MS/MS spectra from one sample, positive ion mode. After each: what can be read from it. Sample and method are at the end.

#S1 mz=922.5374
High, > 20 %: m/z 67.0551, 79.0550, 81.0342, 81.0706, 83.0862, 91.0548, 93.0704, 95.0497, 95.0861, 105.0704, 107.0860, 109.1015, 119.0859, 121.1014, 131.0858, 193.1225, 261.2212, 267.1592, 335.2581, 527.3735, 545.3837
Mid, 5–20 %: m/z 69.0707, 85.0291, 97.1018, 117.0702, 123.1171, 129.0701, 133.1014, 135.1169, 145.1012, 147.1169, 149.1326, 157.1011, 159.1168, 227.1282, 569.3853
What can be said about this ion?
Fragments with one fitting formula: 159.1168 C12H15+, 157.1011 C12H13+, 149.1326 C11H17+, 147.1169 C11H15+, 145.1012 C11H13+, 135.1169 C10H15+, 133.1014 C10H13+, 131.0858 C10H11+, 129.0701 C10H9+, 123.1171 C9H15+, 121.1014 C9H13+, 119.0859 C9H11+, 117.0702 C9H9+, 109.1015 C8H13+, 107.0860 C8H11+, 105.0704 C8H9+, 97.1018 C7H13+, 95.0861 C7H11+, 95.0497 C6H7O+, 93.0704 C7H9+, 91.0548 C7H7+, 85.0291 C4H5O2+, 83.0862 C6H11+, 81.0706 C6H9+, 81.0342 C5H5O+. Collision energy 27.5.

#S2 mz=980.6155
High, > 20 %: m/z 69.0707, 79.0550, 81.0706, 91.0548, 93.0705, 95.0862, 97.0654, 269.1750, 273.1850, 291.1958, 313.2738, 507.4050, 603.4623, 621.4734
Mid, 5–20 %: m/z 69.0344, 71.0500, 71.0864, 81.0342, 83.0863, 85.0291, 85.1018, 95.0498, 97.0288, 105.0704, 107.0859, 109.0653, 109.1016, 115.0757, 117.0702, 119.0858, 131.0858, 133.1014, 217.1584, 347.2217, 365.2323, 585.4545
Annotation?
Fragments with one fitting formula: 133.1014 C10H13+, 131.0858 C10H11+, 119.0858 C9H11+, 117.0702 C9H9+, 115.0757 C6H11O2+, 109.1016 C8H13+, 109.0653 C7H9O+, 107.0859 C8H11+, 105.0704 C8H9+, 97.0654 C6H9O+, 97.0288 C5H5O2+, 95.0862 C7H11+, 95.0498 C6H7O+, 93.0705 C7H9+, 91.0548 C7H7+, 85.1018 C6H13+, 85.0291 C4H5O2+, 81.0342 C5H5O+. Collision energy 27.5.

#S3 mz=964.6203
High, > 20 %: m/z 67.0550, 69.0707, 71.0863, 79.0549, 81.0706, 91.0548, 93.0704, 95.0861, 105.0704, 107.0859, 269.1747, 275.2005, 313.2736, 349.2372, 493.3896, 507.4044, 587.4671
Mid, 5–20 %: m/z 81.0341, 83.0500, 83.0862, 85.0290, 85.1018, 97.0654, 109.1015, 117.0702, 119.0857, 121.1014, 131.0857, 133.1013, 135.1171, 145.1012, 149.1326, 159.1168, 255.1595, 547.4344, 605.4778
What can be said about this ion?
Fragments with one fitting formula: 159.1168 C12H15+, 149.1326 C11H17+, 145.1012 C11H13+, 135.1171 C10H15+, 133.1013 C10H13+, 131.0857 C10H11+, 121.1014 C9H13+, 119.0857 C9H11+, 117.0702 C9H9+, 109.1015 C8H13+, 107.0859 C8H11+, 105.0704 C8H9+, 97.0654 C6H9O+, 95.0861 C7H11+, 93.0704 C7H9+, 91.0548 C7H7+, 85.1018 C6H13+, 85.0290 C4H5O2+, 83.0862 C6H11+, 81.0706 C6H9+, 81.0341 C5H5O+, 79.0549 C6H7+. Collision energy 27.5.

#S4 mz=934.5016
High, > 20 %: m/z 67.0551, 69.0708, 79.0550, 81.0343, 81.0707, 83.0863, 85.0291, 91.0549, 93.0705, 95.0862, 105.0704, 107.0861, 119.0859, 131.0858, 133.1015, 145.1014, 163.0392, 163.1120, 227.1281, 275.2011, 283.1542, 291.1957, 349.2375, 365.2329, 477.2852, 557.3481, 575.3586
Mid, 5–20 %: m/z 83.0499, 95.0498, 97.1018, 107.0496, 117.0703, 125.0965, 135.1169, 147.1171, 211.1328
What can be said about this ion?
C45H76NO19+; most likely C45H72O19 as [M+NH4]+. No structure assigned. Collision energy 27.5.
Peaks:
- 67.0551 = C5H7+
- 69.0708 = C5H9+
- 79.0550 = C6H7+
- 81.0343 = C5H5O+
- 81.0707 = C6H9+
- 83.0499 = C5H7O+
- 83.0863 = C6H11+
- 85.0291 = C4H5O2+
- 91.0549 = C7H7+
- 93.0705 = C7H9+
- 95.0498 = C6H7O+
- 95.0862 = C7H11+
- 97.1018 = C7H13+
- 105.0704 = C8H9+
- 107.0496 = C7H7O+
- 107.0861 = C8H11+
- 117.0703 = C9H9+
- 119.0859 = C9H11+
- 125.0965 = C8H13O+
- 131.0858 = C10H11+
- 133.1015 = C10H13+
- 135.1169 = C10H15+
- 145.1014 = C11H13+
- 147.1171 = C11H15+
- 163.0392 = C9H7O3+
- 163.1120 = C11H15O+
- 211.1328 = C12H19O3+
- 227.1281 = C12H19O4+
- 275.2011 = C18H27O2+
- 283.1542 = C15H23O5+
- 291.1957 = C18H27O3+
- 349.2375 = C21H33O4+
- 365.2329 = C21H33O5+
- 477.2852 = C27H41O7+
- 557.3481 = C33H49O7+
- 575.3586 = C33H51O8+

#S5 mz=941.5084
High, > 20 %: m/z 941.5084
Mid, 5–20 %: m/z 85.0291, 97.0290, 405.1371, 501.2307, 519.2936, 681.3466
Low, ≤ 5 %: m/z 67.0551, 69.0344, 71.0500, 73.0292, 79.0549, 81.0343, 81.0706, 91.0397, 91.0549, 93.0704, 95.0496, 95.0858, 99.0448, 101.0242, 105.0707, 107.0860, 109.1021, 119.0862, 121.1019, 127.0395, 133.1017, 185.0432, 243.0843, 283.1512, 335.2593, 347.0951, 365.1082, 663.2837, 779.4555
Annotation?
C46H78NaO18+; most likely C46H78O18 as [M+Na]+. No structure assigned. Collision energy 27.5.
Peaks:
- 67.0551 = C5H7+
- 69.0344 = C4H5O+
- 71.0500 = C4H7O+
- 73.0292 = C3H5O2+
- 79.0549 = C6H7+
- 81.0343 = C5H5O+
- 81.0706 = C6H9+
- 85.0291 = C4H5O2+
- 91.0397 = C3H7O3+
- 91.0549 = C7H7+
- 93.0704 = C7H9+
- 95.0496 = C6H7O+
- 95.0858 = C7H11+
- 97.0290 = C5H5O2+
- 99.0448 = C5H7O2+
- 101.0242 = C4H5O3+
- 105.0707 = C8H9+
- 107.0860 = C8H11+
- 109.1021 = C8H13+
- 119.0862 = C9H11+
- 121.1019 = C9H13+
- 127.0395 = C6H7O3+
- 133.1017 = C10H13+
- 185.0432 = C6H10NaO5+
- 243.0843 = C9H16NaO6+
- 335.2593 = C21H35O3+
- 347.0951 = C12H20NaO10+
- 365.1082 = C14H21O11+
- 405.1371 = C15H26NaO11+
- 501.2307 = C22H38NaO11+
- 519.2936 = C27H44NaO8+
- 663.2837 = C28H48NaO16+
- 681.3466 = C33H54NaO13+
- 779.4555 = C40H68NaO13+
- 941.5084 = C46H78NaO18+ precursor

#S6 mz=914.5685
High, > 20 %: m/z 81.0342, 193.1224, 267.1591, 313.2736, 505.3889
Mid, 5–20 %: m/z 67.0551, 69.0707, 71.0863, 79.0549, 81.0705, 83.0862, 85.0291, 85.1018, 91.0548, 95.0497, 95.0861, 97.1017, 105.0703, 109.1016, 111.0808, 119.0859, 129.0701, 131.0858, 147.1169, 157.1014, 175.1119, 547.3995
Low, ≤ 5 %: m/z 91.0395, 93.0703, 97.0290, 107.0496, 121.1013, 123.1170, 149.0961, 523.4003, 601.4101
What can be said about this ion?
Fragments with one fitting formula: 157.1014 C12H13+, 147.1169 C11H15+, 131.0858 C10H11+, 129.0701 C10H9+, 119.0859 C9H11+, 111.0808 C7H11O+, 109.1016 C8H13+, 105.0703 C8H9+, 97.1017 C7H13+, 95.0861 C7H11+, 95.0497 C6H7O+, 91.0548 C7H7+, 85.1018 C6H13+, 85.0291 C4H5O2+, 83.0862 C6H11+, 81.0705 C6H9+, 81.0342 C5H5O+, 79.0549 C6H7+. Collision energy 27.5.

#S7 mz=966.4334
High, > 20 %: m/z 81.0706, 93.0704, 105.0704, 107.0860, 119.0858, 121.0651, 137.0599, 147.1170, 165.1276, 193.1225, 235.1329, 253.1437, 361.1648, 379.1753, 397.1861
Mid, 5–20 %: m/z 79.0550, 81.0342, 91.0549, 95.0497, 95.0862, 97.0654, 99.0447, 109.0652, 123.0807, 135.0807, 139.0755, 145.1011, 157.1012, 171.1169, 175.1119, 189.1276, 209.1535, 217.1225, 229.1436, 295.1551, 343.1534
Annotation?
Fragments with one fitting formula: 171.1169 C13H15+, 165.1276 C11H17O+, 157.1012 C12H13+, 147.1170 C11H15+, 145.1011 C11H13+, 135.0807 C9H11O+, 123.0807 C8H11O+, 121.0651 C8H9O+, 119.0858 C9H11+, 109.0652 C7H9O+, 107.0860 C8H11+, 105.0704 C8H9+, 99.0447 C5H7O2+, 97.0654 C6H9O+, 95.0862 C7H11+, 95.0497 C6H7O+, 93.0704 C7H9+, 91.0549 C7H7+, 81.0706 C6H9+, 81.0342 C5H5O+. Collision energy 27.5.

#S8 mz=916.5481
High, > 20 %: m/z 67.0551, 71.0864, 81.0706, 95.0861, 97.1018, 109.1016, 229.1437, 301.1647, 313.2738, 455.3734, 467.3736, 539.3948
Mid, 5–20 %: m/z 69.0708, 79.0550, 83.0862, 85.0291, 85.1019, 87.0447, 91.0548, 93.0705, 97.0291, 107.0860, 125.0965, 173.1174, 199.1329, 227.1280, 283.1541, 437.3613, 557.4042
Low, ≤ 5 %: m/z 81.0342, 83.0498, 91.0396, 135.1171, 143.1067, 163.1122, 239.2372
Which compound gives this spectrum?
Fragments with one fitting formula: 173.1174 C9H17O3+, 125.0965 C8H13O+, 109.1016 C8H13+, 107.0860 C8H11+, 97.1018 C7H13+, 97.0291 C5H5O2+, 95.0861 C7H11+, 93.0705 C7H9+, 91.0548 C7H7+, 87.0447 C4H7O2+, 85.1019 C6H13+, 85.0291 C4H5O2+, 83.0862 C6H11+. Collision energy 27.5.

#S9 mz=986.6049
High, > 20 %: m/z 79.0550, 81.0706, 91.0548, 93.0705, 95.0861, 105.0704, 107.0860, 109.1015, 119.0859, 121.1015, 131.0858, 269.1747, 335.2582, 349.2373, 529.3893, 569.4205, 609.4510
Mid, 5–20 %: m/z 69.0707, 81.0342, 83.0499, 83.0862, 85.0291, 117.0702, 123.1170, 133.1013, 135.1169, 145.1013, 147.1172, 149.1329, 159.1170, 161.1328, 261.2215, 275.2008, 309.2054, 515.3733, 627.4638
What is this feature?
Fragments with one fitting formula: 161.1328 C12H17+, 159.1170 C12H15+, 149.1329 C11H17+, 147.1172 C11H15+, 145.1013 C11H13+, 135.1169 C10H15+, 133.1013 C10H13+, 131.0858 C10H11+, 123.1170 C9H15+, 121.1015 C9H13+, 119.0859 C9H11+, 117.0702 C9H9+, 109.1015 C8H13+, 107.0860 C8H11+, 105.0704 C8H9+, 95.0861 C7H11+, 93.0705 C7H9+, 91.0548 C7H7+, 85.0291 C4H5O2+, 83.0862 C6H11+, 81.0706 C6H9+, 81.0342 C5H5O+. Collision energy 27.5.

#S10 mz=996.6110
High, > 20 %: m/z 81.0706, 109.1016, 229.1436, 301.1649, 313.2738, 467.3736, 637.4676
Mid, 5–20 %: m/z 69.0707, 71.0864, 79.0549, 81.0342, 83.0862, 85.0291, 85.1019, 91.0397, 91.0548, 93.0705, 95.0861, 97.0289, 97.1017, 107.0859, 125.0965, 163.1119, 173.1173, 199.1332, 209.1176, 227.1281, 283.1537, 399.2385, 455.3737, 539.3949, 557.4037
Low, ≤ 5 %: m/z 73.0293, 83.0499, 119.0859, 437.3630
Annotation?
Tentative composition C49H90NO19+. Collision energy 27.5.
Peaks:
- 69.0707 = C5H9+
- 71.0864 = C5H11+
- 79.0549 = C6H7+
- 81.0342 = C5H5O+
- 81.0706 = C6H9+
- 83.0862 = C6H11+
- 85.0291 = C4H5O2+
- 85.1019 = C6H13+
- 91.0397 = C3H7O3+
- 91.0548 = C7H7+
- 93.0705 = C7H9+
- 95.0861 = C7H11+
- 97.0289 = C5H5O2+
- 97.1017 = C7H13+
- 107.0859 = C8H11+
- 109.1016 = C8H13+
- 119.0859 = C9H11+
- 125.0965 = C8H13O+
- 163.1119 = C11H15O+
- 173.1173 = C9H17O3+
- 199.1332 = C11H19O3+
- 209.1176 = C12H17O3+
- 227.1281 = C12H19O4+
- 229.1436 = C12H21O4+
- 283.1537 = C15H23O5+
- 301.1649 = C15H25O6+
- 313.2738 = C19H37O3+
- 399.2385 = C21H35O7+
- 437.3630 = C27H49O4+
- 455.3737 = C27H51O5+
- 467.3736 = C28H51O5+
- 637.4676 = C37H65O8+

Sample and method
Species named by the depositors: Forsythia viridissima
Acquired on: Q Exactive
Title: Reference metabolome of Forsythia viridissima, several tissues, redundant spectra removed
